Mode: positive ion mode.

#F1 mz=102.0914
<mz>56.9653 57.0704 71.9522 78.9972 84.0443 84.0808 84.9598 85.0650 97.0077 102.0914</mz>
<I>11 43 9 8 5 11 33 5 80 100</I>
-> The ion is C5H12NO+. It comes off at 0.7 min.

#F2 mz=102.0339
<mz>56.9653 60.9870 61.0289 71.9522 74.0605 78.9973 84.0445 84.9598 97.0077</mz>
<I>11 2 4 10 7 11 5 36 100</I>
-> Formula: undetermined. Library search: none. It comes off at 1.2 min.

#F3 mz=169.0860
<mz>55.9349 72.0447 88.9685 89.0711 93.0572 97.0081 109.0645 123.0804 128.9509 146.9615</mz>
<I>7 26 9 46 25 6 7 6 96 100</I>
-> Ion formula probably C9H13O3+. This spectrum alone may not be enough to confirm it. Much of the strong signal is not assigned to this ion. It comes off at 1.2 min.

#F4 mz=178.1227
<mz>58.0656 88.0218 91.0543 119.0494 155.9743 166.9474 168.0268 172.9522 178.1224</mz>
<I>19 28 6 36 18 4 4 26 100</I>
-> The ion is C11H16NO+. It comes off at 1.6 min.

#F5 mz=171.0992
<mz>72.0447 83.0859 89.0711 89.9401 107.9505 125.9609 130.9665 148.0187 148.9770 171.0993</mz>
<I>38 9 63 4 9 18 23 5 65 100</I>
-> Formula: undetermined. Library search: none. It comes off at 1.7 min.

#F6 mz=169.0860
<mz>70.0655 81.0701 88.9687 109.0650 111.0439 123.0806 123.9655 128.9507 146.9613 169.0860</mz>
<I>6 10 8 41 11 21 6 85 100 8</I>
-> The ion is C9H13O3+. Much of the strong signal is not assigned to this ion. It comes off at 2.2 min.

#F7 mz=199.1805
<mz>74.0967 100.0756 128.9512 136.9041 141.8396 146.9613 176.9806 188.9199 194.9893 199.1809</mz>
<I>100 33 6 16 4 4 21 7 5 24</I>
<label>"C4H12N+" "C5H10NO+ loss of C6H13N" "" "" "" "" "" "" "" "precursor"</label>
-> Likely formula C11H22N2O ([M+H]+, ion C11H23N2O+). Class: Organic carbonic acids and derivatives. This scan alone may not settle the call. (p = 0.89). It comes off at 2.2 min.
Ranked candidates for C11H22N2O [M+H]+: 0.18 3-cyclohexyl-1,1-diethylurea, CCN(CC)C(=O)NC1CCCCC1; 0.82 other

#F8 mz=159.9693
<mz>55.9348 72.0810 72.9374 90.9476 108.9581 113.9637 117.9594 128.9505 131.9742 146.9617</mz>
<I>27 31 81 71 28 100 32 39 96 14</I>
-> Likely inorganic or metal-containing ion. (p = 0.80). It comes off at 2.4 min.

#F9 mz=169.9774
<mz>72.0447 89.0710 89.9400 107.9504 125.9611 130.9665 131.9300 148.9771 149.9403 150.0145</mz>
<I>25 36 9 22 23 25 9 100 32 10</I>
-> Likely inorganic or metal-containing ion. (p = 0.80). It comes off at 2.6 min.

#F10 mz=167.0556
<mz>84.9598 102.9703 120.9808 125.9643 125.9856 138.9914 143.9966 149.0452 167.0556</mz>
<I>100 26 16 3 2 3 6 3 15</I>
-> Likely formula C6H6N4O2 ([M+H]+, ion C6H7N4O2+). Much of the strong signal is not assigned to this ion. It comes off at 2.9 min.

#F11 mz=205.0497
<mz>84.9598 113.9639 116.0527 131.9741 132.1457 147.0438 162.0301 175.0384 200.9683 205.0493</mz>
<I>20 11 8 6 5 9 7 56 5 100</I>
<label>"" "" "" "" "" "C9H7O2+ loss of C2H2O2" "" "C10H7O3+ loss of CH2O" "" "precursor"</label>
-> Ion formula probably C11H9O4+. (p = 0.64). It comes off at 3.0 min.
Ranked candidates for C11H8O4 [M+H]+: 0.25 7-methyl-[1,3]dioxolo[4,5-g]chromen-8-one, Cc1coc2cc3c(cc2c1=O)OCO3; 0.75 other

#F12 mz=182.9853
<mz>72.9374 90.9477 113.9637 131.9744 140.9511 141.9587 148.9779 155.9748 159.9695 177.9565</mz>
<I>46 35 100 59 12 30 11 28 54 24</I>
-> Likely inorganic or metal-containing ion. (p = 0.80). It comes off at 3.6 min.

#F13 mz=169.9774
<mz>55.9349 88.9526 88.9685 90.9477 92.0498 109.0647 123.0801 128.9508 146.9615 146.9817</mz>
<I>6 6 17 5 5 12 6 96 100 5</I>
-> Likely inorganic or metal-containing ion. (p = 0.80). It comes off at 3.7 min.

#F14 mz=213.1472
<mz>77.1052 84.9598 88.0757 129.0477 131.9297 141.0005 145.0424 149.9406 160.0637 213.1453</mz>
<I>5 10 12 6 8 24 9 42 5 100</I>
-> Formula: undetermined. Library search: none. It comes off at 4.0 min.

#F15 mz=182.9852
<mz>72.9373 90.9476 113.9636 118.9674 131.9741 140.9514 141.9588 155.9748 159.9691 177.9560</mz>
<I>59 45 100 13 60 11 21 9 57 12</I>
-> Likely inorganic or metal-containing ion. (p = 0.80). It comes off at 4.1 min.

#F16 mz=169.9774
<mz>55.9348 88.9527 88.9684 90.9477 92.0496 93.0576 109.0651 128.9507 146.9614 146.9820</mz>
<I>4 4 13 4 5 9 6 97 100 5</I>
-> Likely inorganic or metal-containing ion. (p = 0.80). It comes off at 4.2 min.

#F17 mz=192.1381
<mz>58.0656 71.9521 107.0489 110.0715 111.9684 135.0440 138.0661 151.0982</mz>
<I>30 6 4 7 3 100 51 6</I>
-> Ion formula probably C12H18NO+. Another ion of the same compound would help confirm this. Much of the strong signal is not assigned to this ion. It comes off at 4.4 min.

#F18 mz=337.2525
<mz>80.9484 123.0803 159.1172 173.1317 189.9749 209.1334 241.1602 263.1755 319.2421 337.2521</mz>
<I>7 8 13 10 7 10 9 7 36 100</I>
<label>"" "C8H11O+" "C12H15+" "C13H17+" "" "C16H17+" "" "" "C24H31+ loss of H2O" "precursor"</label>
-> Ion formula probably C24H33O+. (p = 0.71). It comes off at 4.5 min.
Ranked candidates for C24H32O [M+H]+: 0.06 CC1C=C2CCCCC2(C)C2CCC3(C)C(c4ccco4)=CCC3C12; 0.04 CC12CCC3C(CCC4CC(=C5C=CC=C5)CCC43C)C1CCC2=O (in silico); 0.03 C=CC1CC2=CC(=O)CCC2C2CCC3(C)C(C=CC)C(=C)CC3C12; 0.87 other

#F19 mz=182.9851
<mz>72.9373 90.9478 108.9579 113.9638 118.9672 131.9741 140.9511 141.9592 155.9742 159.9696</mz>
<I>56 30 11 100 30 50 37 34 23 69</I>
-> Likely inorganic or metal-containing ion. (p = 0.80). It comes off at 4.6 min.

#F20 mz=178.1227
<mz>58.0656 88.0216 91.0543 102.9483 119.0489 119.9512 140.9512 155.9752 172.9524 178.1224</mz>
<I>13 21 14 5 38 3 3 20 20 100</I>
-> The ion is C11H16NO+. It comes off at 4.7 min.

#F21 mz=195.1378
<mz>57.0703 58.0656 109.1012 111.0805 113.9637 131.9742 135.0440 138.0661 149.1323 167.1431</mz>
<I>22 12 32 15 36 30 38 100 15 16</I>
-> Ion formula probably C12H19O2+. It comes off at 4.8 min.

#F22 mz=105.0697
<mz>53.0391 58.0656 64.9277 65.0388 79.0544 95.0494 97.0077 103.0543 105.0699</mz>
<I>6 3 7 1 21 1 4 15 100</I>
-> The ion is C8H9+. It comes off at 4.8 min.

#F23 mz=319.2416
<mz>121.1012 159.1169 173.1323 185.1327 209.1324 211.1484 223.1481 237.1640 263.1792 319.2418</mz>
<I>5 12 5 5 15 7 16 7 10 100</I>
<label>"C9H13+" "C12H15+" "C13H17+" "C14H17+" "C16H17+" "C16H19+" "C17H19+ loss of C7H12" "C18H21+ loss of C6H10" "C20H23+ loss of C4H8" "precursor"</label>
-> Ion formula probably C24H31+. (p = 0.77). It comes off at 4.8 min.

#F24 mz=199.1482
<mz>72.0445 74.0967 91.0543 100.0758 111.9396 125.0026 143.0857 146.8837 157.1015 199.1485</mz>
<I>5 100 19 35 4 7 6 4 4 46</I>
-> The ion is C15H19+. This scan alone may not settle the call. Much of the strong signal is not assigned to this ion. It comes off at 5.0 min.

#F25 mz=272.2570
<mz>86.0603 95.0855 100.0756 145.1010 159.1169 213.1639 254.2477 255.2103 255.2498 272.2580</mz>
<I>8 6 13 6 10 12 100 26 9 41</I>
<label>"C4H8NO+" "C7H11+" "C5H10NO+" "" "" "" "C16H32NO+ loss of H2O" "" "" "precursor"</label>
-> Ion formula probably C16H34NO2+. Another ion of the same compound would help confirm this. (p = 0.51). It comes off at 5.1 min.

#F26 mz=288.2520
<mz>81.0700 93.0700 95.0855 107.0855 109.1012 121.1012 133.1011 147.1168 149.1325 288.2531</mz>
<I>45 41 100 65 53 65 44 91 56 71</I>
<label>"C6H9+" "C7H9+" "C7H11+" "C8H11+" "C8H13+" "C9H13+" "C10H13+" "C11H15+" "C11H17+" "precursor"</label>
-> Ion formula probably C16H34NO3+. (p = 0.61). It comes off at 5.1 min.

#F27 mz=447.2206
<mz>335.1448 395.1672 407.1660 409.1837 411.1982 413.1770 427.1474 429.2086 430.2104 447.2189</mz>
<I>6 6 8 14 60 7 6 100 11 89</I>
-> Tentative formulas, best first: C19H36NaO10+ (score 0.71, explains 57%); C25H35O5S+ (score 0.16, explains 57%). Top candidate: [M+Na]+ of C19H36O10. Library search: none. It comes off at 5.2 min.

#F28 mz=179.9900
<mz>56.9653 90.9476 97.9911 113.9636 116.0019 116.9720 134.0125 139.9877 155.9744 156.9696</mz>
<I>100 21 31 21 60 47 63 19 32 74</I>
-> Likely inorganic or metal-containing ion. (p = 0.80). It comes off at 5.2 min.

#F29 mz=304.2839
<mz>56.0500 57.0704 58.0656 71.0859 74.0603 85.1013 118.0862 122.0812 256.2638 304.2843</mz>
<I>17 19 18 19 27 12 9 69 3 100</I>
<label>"C3H6N+" "C4H9+" "C3H8N+" "C5H11+" "C3H8NO+" "C6H13+" "C5H12NO2+" "C4H12NO3+" "C16H34NO+ loss of CH4O2" "precursor"</label>
-> Tentatively N,N-bis(2-hydroxyethyl)tridecan-1-amine oxide, CCCCCCCCCCCCC[N+]([O-])(CCO)CCO or a related isomer (C17H37NO3, [M+H]+). (p = 0.51). It comes off at 5.3 min.
Ranked candidates for C17H37NO3 [M+H]+: 0.51 N,N-bis(2-hydroxyethyl)tridecan-1-amine oxide, CCCCCCCCCCCCC[N+]([O-])(CCO)CCO; 0.03 CCCCCCCCCCCC(C)[N+]([O-])(CCO)CCO (in silico); 0.46 other

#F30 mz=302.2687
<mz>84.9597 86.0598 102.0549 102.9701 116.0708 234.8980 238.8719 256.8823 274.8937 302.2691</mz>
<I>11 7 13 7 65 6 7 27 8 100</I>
<label>"" "C4H8NO+" "C4H8NO2+" "" "C5H10NO2+" "" "" "" "" "precursor"</label>
-> Tentatively CCCCCCCCCCCCCNC(C(=O)O)C(C)O or a related isomer (C17H35NO3, [M+H]+). (p = 0.51). It comes off at 5.4 min.
Ranked candidates for C17H35NO3 [M+H]+: 0.51 CCCCCCCCCCCCCNC(C(=O)O)C(C)O; 0.49 other

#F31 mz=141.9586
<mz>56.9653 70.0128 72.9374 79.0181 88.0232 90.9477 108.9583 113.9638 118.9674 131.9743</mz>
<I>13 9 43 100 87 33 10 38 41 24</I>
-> Likely inorganic or metal-containing ion. (p = 0.80). It comes off at 5.6 min.

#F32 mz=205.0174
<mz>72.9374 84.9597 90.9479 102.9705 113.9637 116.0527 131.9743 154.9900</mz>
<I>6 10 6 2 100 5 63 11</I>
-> Likely inorganic or metal-containing ion. (p = 0.80). It comes off at 5.6 min.

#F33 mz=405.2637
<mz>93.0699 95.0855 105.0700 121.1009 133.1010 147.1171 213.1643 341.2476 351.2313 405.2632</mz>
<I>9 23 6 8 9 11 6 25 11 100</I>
<label>"C7H9+" "C7H11+" "C8H9+" "C9H13+" "C10H13+" "C11H15+" "C16H21+" "C23H33O2+ loss of CH2O2 + H2O" "C24H31O2+ loss of 3 H2O" "precursor"</label>
-> Likely formula C24H36O5 ([M+H]+, ion C24H37O5+). Class: Steroids and steroid derivatives. (p = 0.86). It comes off at 5.6 min.
Ranked candidates for C24H36O5 [M+H]+: 0.13 3alpha-Hydroxy-1,7-dioxo-5beta-cholan-24-oic Acid, CC(CCC(=O)O)C1CCC2C3C(=O)CC4CC(O)CC(=O)C4(C)C3CCC12C; 0.08 CC(CC(O)C(=O)O)C1CCC2C3C(=O)CC4CC(=O)CCC4(C)C3CCC12C; 0.08 3alpha,11-Dihydroxy-12-oxo-5beta-chol-9(11)-en-24-oic Acid, CC(CCC(=O)O)C1CCC2C3CCC4CC(O)CCC4(C)C3=C(O)C(=O)C12C; 0.05 CC(CCC(=O)O)C1CCC2C3CCC4CC(O)C(=O)C(=O)C4(C)C3CCC12C; 0.05 CC(CC(=O)C(=O)O)C1CCC2C3CCC4CC(O)CCC4(C)C3C(=O)CC12C; 0.61 other

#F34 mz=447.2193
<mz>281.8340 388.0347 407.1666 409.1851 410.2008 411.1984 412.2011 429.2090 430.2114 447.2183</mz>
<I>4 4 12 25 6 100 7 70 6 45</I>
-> Neutral losses: H2O to 429.2090, 2 H2O to 411.1984. Tentative formulas, best first: C19H36NaO10+ (score 0.92, explains 56%). Top candidate: [M+Na]+ of C19H36O10. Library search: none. It comes off at 5.7 min.

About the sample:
Acquired on: Q Exactive
Run type: standard
Method: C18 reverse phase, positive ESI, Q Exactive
Title: ONR Primary Bile acids
